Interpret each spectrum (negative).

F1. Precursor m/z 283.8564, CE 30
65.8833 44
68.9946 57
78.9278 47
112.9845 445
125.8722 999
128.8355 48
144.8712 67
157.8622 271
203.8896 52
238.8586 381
Likely inorganic or metal-containing ion. It comes off at 108 s.

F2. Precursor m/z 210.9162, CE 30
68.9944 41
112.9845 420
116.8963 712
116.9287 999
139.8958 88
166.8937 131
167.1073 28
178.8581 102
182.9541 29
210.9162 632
Likely inorganic or metal-containing ion. The spectrum may be mixed. It comes off at 109 s.

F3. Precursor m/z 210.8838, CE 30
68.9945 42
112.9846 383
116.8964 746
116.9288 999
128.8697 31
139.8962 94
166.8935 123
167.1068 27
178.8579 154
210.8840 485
Likely inorganic or metal-containing ion. The spectrum may be mixed. It comes off at 109 s.

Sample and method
MS platform: Thermo Q Exactive HF-X Orbitrap
Preparation in this study: Plasma fractionated by FPLC (Superose 6); lipids extracted with MTBE/methanol/water with SPLASH internal standard; reversed-phase C30 LC-MS, Q Exactive HF-X, polarity switching, 200-1400 m/z.
Run details: method: reversed phase C30, polarity switching; run type: pooled QC; sec fraction: QC Pool; material: Blood (plasma); chromatography: Reversed phase; Thermo Accucore C30 (150 x 2.1 mm, 2.6 µm)
Study: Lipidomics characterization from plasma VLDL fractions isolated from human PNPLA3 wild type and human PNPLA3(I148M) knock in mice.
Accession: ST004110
